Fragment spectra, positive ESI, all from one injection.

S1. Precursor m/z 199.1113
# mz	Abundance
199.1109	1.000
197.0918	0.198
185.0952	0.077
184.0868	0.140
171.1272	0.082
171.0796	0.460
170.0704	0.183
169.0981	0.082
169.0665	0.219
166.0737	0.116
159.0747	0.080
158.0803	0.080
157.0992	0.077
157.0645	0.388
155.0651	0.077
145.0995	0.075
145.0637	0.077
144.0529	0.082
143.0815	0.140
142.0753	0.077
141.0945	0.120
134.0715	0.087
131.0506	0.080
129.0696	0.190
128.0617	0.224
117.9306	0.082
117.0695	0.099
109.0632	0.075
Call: Composition C14H15O+; not identified further. RT = 4.6 min

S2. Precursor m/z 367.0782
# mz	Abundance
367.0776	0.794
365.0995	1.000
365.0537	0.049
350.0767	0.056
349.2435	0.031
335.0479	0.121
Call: Ion formula probably C18H16NaO7+. This scan alone may not settle the call. Some main peaks are unassigned, so the spectrum may be mixed. RT = 4.9 min

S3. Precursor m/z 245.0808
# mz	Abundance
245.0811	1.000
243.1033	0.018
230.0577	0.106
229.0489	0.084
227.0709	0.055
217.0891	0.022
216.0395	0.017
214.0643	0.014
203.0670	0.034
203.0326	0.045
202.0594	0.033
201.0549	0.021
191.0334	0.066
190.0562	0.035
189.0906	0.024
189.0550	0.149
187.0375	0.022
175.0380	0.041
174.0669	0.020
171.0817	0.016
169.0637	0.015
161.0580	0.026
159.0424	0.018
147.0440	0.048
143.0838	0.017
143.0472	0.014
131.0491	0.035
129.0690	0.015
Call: Ion C14H13O4+, likely [M+H]+ of C14H12O4; structure open. RT = 4.6 min

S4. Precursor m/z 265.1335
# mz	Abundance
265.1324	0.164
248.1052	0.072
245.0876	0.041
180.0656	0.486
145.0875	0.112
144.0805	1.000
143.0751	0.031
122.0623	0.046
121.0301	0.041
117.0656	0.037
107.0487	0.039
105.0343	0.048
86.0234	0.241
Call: Tentatively N-[2-(1H-indol-3-yl)ethyl]benzamide, O=C(NCCc1c[nH]c2ccccc12)c1ccccc1 (C17H16N2O, [M+H]+). (p = 0.66). RT = 4.7 min.
Possible structures for C17H16N2O [M+H]+ (probability): N-[2-(1H-indol-3-yl)ethyl]benzamide, O=C(NCCc1c[nH]c2ccccc12)c1ccccc1: 66% | 2-[2-(1H-indol-3-yl)ethyliminomethyl]phenol, Oc1ccccc1C=NCCc1c[nH]c2ccccc12: 5% | something else: 29%
Peaks: m/z 265.1324 precursor | m/z 248.1052 C17H14NO+ (NH3 lost) | m/z 145.0875 C10H11N+• | m/z 144.0805 C10H10N+

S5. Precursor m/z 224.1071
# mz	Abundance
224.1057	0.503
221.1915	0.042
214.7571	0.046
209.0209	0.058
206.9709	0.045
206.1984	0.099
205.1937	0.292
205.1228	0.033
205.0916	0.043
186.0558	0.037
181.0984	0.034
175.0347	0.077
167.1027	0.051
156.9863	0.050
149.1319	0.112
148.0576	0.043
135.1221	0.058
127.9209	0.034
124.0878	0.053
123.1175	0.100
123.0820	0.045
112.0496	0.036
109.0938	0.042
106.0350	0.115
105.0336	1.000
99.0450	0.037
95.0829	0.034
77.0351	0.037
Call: Composition C15H14NO+; not identified further. This scan alone may not settle the call. (p = 0.98). RT = 4.7 min.
Peaks: m/z 224.1057 precursor | m/z 105.0336 C7H5O+

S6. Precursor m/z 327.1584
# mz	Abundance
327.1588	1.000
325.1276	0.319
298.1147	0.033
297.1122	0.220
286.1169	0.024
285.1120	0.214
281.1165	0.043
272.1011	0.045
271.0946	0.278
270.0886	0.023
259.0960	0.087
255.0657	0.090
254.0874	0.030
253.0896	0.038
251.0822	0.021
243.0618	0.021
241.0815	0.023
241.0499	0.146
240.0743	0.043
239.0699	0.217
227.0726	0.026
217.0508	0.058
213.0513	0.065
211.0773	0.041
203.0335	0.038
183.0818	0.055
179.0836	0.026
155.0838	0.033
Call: Ion C20H23O4+, likely [M+H]+ of C20H22O4; structure open. (p = 0.97). RT = 4.7 min.
Possible structures for C20H22O4 [M+H]+ (probability): Dentatin, C=CC(C)(C)c1c2c(c(OC)c3ccc(=O)oc13)C=CC(C)(C)O2: 29% | C=CC(C)(C)c1c(OC)c2c(c3ccc(=O)oc13)OC(C)(C)C=C2: 17% | something else: 54%
Peaks: m/z 327.1588 precursor | m/z 297.1122 C18H17O4+ (C2H6 lost) | m/z 285.1120 C17H17O4+ (C3H6 lost) | m/z 281.1165 C18H17O3+ (C2H6O lost) | m/z 271.0946 C16H15O4+ (C4H8 lost) | m/z 259.0960 C15H15O4+ (C5H8 lost) | m/z 239.0699 C15H11O3+ (C5H12O lost) | m/z 203.0335 C11H7O4+

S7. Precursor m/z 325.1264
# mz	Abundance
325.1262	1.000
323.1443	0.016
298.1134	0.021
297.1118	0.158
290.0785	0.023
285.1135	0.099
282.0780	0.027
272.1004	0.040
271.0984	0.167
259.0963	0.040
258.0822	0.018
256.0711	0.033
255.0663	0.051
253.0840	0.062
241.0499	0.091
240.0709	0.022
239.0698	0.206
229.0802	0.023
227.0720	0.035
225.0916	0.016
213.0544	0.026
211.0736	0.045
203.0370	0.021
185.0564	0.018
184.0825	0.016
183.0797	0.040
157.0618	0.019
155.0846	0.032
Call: Reads as metal adduct ion. (p = 0.62). RT = 4.7 min

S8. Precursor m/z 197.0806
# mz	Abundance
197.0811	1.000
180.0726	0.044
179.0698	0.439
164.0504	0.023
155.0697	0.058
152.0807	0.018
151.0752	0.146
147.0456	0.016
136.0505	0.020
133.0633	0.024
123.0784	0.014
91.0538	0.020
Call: Ion C10H13O4+, likely [M+H]+ of C10H12O4; structure open. This scan alone may not settle the call. (p = 0.84). RT = 4.8 min.
Possible structures for C10H12O4 [M+H]+ (probability): Xanthoxylin, COc1cc(O)c(C(C)=O)c(OC)c1: 23% | Ebracteolata cpd B, COc1cc(O)c(C)c(O)c1C(C)=O: 9% | 2',6'-Dimethoxy-4'-hydroxyacetophenone, COc1cc(O)cc(OC)c1C(C)=O: 8% | COc1cc(O)c(C(C)=O)c(O)c1C: 8% | something else: 52%
Peaks: m/z 197.0811 precursor | m/z 179.0698 C10H11O3+ (H2O lost) | m/z 155.0697 C8H11O3+ (C2H2O lost) | m/z 151.0752 C9H11O2+ (CH2O2 lost) | m/z 133.0633 C9H9O+ (CH2O2 + H2O lost) | m/z 91.0538 C7H7+

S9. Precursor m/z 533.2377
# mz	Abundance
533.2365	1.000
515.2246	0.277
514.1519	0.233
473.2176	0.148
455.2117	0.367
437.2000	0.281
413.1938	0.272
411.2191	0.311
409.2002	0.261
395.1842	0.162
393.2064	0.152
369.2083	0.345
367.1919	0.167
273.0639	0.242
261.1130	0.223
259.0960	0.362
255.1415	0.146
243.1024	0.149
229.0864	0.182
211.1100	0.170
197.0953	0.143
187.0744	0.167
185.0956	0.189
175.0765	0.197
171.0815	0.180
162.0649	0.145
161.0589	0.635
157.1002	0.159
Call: Composition C28H37O10+; not identified further. RT = 5.0 min

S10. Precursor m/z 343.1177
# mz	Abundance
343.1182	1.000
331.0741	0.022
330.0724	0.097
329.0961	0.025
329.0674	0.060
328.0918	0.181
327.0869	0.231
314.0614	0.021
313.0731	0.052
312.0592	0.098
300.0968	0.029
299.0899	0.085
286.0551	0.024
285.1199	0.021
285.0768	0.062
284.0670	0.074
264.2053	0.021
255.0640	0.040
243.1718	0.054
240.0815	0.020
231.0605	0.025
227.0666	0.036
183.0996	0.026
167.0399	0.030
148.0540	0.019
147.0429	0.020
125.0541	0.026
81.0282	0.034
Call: Ion C19H19O6+, likely [M+H]+ of C19H18O6; structure open. RT = 4.8 min

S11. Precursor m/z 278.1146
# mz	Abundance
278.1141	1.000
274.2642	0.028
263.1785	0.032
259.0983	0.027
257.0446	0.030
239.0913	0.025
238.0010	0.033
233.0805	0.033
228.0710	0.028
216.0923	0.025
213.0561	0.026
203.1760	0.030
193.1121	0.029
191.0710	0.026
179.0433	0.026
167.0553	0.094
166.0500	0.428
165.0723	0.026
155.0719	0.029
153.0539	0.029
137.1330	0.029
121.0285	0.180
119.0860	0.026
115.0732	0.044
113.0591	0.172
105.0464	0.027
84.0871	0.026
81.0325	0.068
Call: Composition C16H17NNaO2+; not identified further. Another ion of the same compound would help confirm this. RT = 4.6 min

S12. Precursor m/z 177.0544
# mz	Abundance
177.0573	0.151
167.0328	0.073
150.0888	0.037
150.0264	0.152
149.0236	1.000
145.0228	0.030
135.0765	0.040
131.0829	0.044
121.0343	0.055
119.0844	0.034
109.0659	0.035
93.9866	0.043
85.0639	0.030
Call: Composition C10H9O3+; not identified further. This scan alone may not settle the call. (p = 0.98). RT = 5.0 min.
Possible structures for C10H10O4 [M+H-H2O]+ (probability): Monoethyl phthalate, CCOC(=O)c1ccccc1C(=O)O: 32% | something else: 68%
Peaks: m/z 149.0236 C8H5O3+ (C2H4 lost)

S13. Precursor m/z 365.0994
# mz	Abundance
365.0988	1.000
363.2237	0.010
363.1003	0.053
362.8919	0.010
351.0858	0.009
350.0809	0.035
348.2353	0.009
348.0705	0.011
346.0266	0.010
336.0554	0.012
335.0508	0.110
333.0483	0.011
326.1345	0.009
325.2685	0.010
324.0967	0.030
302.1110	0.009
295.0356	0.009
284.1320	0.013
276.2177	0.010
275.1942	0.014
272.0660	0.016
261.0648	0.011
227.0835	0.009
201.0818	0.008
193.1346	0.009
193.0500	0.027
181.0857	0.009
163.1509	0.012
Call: Ion C19H18NaO6+, likely [M+Na]+ of C19H18O6; structure open. RT = 4.9 min

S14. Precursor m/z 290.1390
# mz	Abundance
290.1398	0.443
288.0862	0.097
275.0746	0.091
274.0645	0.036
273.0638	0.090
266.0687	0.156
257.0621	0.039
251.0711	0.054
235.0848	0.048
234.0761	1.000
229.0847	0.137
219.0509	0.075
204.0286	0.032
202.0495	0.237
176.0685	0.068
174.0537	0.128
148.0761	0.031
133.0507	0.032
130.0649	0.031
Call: Ion C16H20NO4+, likely [M+H]+ of C16H19NO4; structure open. Class: Quinolines and derivatives. (p = 0.87). RT = 4.7 min.
Peaks: m/z 290.1398 precursor | m/z 234.0761 C12H12NO4+ (C4H8 lost) | m/z 229.0847 C14H13O3+ (C2H7NO lost) | m/z 202.0495 C11H8NO3+ (C5H12O lost) | m/z 174.0537 C10H8NO2+

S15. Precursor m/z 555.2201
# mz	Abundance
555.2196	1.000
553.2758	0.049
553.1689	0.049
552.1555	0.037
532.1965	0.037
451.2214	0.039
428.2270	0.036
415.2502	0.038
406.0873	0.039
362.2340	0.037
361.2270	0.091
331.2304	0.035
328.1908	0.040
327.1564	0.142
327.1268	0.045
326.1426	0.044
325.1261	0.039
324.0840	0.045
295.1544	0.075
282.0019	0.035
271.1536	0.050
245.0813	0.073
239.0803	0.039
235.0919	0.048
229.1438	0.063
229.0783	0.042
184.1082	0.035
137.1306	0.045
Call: Ion formula probably C28H36NaO10+. This scan alone may not settle the call. RT = 5.0 min

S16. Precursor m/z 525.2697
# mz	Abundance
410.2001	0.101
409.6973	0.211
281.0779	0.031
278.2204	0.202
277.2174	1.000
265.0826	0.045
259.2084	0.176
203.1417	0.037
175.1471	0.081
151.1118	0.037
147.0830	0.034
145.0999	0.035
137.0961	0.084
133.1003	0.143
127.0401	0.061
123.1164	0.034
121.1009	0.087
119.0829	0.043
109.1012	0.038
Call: Ion formula probably C27H41O10+. This scan alone may not settle the call. RT = 4.7 min

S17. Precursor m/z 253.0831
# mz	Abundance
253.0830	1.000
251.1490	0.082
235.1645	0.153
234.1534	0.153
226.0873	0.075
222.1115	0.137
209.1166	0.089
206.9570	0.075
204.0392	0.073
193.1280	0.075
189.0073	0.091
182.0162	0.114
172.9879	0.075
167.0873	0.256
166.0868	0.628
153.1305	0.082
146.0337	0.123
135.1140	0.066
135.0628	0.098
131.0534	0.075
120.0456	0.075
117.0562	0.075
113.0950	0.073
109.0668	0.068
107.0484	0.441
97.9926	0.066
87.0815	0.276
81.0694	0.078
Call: Ion formula probably C14H14NaO3+. Another ion of the same compound would help confirm this. RT = 4.7 min

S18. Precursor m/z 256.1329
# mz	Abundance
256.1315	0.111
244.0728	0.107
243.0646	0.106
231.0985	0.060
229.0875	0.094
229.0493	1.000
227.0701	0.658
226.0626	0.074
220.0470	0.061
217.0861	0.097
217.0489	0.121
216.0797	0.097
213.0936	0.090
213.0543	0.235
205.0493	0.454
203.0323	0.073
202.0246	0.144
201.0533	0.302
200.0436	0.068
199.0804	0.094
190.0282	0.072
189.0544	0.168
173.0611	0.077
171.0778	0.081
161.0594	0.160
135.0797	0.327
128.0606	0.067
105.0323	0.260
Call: Ion formula probably C16H18NO2+. Some main peaks are unassigned, so the spectrum may be mixed. RT = 4.6 min

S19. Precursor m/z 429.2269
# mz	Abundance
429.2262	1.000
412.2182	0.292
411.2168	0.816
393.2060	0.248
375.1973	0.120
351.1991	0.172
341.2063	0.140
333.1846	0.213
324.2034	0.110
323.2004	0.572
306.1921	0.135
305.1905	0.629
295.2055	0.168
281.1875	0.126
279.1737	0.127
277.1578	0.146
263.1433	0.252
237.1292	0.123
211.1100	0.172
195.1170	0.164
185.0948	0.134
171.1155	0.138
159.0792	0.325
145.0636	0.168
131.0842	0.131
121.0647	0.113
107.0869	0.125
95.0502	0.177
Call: Ion C25H33O6+, likely [M+H]+ of C25H32O6; structure open. (p = 0.78). RT = 4.6 min.
Peaks: m/z 429.2262 precursor | m/z 411.2168 C25H31O5+ (H2O lost) | m/z 393.2060 C25H29O4+ (2 H2O lost) | m/z 333.1846 C23H25O2+ (C2H8O4 lost) | m/z 323.2004 C22H27O2+ | m/z 295.2055 C21H27O+ | m/z 279.1737 C20H23O+ | m/z 277.1578 C20H21O+ | m/z 263.1433 C19H19O+ | m/z 211.1100 C15H15O+ | m/z 195.1170 C15H15+ | m/z 185.0948 C13H13O+ | m/z 171.1155 C13H15+ | m/z 159.0792 C11H11O+ | m/z 145.0636 C10H9O+ | m/z 131.0842 C10H11+ | m/z 121.0647 C8H9O+

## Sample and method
Organism: Citrus sinensis
Mass spectrometer: maXis 4G
Preparation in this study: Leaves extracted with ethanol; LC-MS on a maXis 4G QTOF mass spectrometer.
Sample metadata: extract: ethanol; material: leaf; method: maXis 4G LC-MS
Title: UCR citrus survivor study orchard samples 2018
